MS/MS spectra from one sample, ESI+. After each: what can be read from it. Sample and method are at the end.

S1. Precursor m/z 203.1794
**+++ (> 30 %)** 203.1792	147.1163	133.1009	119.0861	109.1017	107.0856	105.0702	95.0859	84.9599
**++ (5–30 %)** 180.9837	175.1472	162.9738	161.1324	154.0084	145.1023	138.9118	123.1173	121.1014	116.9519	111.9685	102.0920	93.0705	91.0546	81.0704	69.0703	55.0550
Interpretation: By mass alone: 161.1324 C12H17+, 123.1173 C9H15+, 121.1014 C9H13+, 119.0861 C9H11+, 109.1017 C8H13+, 107.0856 C8H11+, 105.0702 C8H9+, 95.0859 C7H11+, 93.0705 C7H9+, 91.0546 C7H7+, 81.0704 C6H9+, 69.0703 C5H9+. tR 3.2 min.

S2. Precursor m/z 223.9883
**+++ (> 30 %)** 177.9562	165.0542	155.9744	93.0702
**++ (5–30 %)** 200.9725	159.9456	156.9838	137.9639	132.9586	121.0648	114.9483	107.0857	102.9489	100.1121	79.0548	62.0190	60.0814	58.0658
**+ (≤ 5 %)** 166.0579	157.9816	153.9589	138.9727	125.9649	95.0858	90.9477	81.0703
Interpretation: Likely inorganic or metal-containing ion. This scan alone may not settle the call. Confidence 0.78. tR 3.3 min.

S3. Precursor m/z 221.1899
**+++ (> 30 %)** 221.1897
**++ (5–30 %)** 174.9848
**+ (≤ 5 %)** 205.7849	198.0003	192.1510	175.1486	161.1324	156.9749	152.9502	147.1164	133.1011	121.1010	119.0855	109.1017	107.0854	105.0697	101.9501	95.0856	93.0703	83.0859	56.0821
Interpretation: By mass alone: 161.1324 C12H17+, 133.1011 C10H13+, 121.1010 C9H13+, 119.0855 C9H11+, 109.1017 C8H13+, 107.0854 C8H11+, 105.0697 C8H9+, 95.0856 C7H11+, 93.0703 C7H9+, 83.0859 C6H11+. tR 2.9 min.

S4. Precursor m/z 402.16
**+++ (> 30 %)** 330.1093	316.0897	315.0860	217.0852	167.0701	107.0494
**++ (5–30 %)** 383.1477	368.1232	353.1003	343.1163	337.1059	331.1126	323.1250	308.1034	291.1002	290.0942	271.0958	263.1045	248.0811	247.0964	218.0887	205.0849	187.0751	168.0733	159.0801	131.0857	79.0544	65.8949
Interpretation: Likely calcium adduct ion: CaC14H34O8S+. Confidence 0.70. tR 2.9 min.

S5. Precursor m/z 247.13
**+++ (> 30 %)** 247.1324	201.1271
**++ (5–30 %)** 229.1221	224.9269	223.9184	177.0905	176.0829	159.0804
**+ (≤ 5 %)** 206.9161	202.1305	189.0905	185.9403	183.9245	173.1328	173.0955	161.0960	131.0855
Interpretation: Not annotated. tR 3.2 min.

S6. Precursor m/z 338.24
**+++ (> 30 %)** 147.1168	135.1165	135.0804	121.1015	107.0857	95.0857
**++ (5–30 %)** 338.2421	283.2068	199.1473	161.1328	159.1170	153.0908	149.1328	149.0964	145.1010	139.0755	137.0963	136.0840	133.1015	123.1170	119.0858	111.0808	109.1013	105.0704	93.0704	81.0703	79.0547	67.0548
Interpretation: By mass alone: 137.0963 C9H13O+, 135.0804 C9H11O+, 133.1015 C10H13+, 123.1170 C9H15+, 121.1015 C9H13+, 119.0858 C9H11+, 111.0808 C7H11O+, 109.1013 C8H13+, 107.0857 C8H11+, 105.0704 C8H9+, 95.0857 C7H11+, 93.0704 C7H9+, 81.0703 C6H9+, 79.0547 C6H7+, 67.0548 C5H7+. tR 3.2 min.

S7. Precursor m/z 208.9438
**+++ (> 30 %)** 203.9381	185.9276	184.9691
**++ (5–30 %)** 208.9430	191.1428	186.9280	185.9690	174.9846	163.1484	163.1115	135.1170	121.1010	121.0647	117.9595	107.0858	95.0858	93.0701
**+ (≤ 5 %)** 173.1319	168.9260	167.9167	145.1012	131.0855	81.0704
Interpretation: Likely inorganic or metal-containing ion. Confidence 0.80. tR 3.0 min.

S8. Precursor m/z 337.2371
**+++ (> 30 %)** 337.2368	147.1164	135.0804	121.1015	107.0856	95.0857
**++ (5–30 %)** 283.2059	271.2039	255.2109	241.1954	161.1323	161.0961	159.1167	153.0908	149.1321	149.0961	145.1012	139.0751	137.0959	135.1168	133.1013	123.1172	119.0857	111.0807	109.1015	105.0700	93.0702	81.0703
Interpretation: By mass alone: 161.0961 C11H13O+, 159.1167 C12H15+, 149.0961 C10H13O+, 145.1012 C11H13+, 137.0959 C9H13O+, 135.1168 C10H15+, 135.0804 C9H11O+, 133.1013 C10H13+, 123.1172 C9H15+, 121.1015 C9H13+, 119.0857 C9H11+, 111.0807 C7H11O+, 109.1015 C8H13+, 107.0856 C8H11+, 105.0700 C8H9+, 95.0857 C7H11+, 93.0702 C7H9+, 81.0703 C6H9+. tR 3.2 min.

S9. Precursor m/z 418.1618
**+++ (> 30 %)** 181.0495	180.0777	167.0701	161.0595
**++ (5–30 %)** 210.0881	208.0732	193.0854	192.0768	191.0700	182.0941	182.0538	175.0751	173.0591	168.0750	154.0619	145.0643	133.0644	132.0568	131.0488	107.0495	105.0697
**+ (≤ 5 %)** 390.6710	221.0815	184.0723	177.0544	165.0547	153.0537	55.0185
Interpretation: By mass alone: 107.0495 C7H7O+, 105.0697 C8H9+. tR 2.9 min.

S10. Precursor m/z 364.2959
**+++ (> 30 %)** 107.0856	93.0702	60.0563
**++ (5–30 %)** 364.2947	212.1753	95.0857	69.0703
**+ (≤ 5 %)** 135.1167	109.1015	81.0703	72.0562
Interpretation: By mass alone: 107.0856 C8H11+, 95.0857 C7H11+, 93.0702 C7H9+, 69.0703 C5H9+. tR 3.2 min.

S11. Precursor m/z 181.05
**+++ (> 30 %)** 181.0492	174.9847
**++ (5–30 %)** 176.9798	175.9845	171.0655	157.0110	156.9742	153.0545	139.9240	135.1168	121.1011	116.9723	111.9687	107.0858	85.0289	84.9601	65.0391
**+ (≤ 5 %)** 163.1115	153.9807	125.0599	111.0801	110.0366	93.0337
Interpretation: By mass alone: 153.0545 C8H9O3+, 85.0289 C4H5O2+, 65.0391 C5H5+. tR 3.0 min.

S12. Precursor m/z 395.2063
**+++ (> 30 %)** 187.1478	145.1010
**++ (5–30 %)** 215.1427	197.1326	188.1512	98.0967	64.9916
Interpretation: By mass alone: 145.1010 C11H13+, 98.0967 C6H12N+. tR 2.8 min.

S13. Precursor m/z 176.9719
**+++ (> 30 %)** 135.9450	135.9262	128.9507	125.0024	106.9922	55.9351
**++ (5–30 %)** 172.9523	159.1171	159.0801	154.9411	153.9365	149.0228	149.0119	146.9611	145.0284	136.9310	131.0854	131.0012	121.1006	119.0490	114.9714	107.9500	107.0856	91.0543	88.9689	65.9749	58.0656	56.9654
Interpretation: No confident match or formula. tR 3.1 min.

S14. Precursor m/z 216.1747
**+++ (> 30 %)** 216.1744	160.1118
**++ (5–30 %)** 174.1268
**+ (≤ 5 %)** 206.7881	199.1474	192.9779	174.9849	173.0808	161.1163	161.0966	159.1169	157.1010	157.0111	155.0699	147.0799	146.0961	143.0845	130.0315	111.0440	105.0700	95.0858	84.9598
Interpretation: By mass alone: 159.1169 C12H15+, 105.0700 C8H9+, 95.0858 C7H11+. tR 2.8 min.

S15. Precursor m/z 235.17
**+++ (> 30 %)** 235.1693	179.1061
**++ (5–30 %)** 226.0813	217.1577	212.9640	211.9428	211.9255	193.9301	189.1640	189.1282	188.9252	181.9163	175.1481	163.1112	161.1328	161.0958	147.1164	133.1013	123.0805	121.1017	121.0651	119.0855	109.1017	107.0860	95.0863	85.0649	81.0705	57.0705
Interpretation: By mass alone: 161.1328 C12H17+, 133.1013 C10H13+, 123.0805 C8H11O+, 121.1017 C9H13+, 121.0651 C8H9O+, 119.0855 C9H11+, 109.1017 C8H13+, 107.0860 C8H11+, 85.0649 C5H9O+, 81.0705 C6H9+. tR 3.1 min.

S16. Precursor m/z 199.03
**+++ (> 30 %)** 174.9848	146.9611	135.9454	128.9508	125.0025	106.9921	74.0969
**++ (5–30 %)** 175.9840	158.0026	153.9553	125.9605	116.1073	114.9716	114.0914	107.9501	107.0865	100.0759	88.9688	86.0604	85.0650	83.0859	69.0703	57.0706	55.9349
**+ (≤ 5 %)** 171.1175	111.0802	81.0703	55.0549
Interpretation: Unassigned. tR 3.1 min.

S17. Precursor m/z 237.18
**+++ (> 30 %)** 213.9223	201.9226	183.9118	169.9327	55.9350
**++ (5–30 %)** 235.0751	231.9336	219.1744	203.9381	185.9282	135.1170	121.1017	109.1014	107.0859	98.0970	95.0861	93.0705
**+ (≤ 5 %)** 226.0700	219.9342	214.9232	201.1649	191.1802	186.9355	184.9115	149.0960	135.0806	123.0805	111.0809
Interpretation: Not annotated. tR 3.2 min.

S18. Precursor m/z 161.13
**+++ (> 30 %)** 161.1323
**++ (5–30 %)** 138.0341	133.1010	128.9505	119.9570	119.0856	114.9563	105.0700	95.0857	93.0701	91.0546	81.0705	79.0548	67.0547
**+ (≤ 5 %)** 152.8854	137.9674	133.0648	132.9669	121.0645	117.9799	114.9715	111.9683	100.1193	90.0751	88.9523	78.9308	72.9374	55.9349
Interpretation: By mass alone: 95.0857 C7H11+, 67.0547 C5H7+. tR 2.9 min.

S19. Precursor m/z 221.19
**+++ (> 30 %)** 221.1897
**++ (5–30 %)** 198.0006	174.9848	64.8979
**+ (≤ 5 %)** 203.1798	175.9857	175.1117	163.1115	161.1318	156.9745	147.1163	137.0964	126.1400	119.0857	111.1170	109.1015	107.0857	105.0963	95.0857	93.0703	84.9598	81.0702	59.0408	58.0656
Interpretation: By mass alone: 119.0857 C9H11+, 107.0857 C8H11+, 95.0857 C7H11+, 81.0702 C6H9+. tR 3.3 min.

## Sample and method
Sample origin: Euphorbiaceae
MS platform: Q-Exactive Plus
Preparation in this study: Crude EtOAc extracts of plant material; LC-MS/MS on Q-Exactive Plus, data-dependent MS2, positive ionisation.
Extract: ethyl acetate
Setting: New Caledonia
Material: plant crude extract
Method: Q-Exactive Plus, ddMS2, positive mode
Study: New Caledonian Euphorbiaceae part2
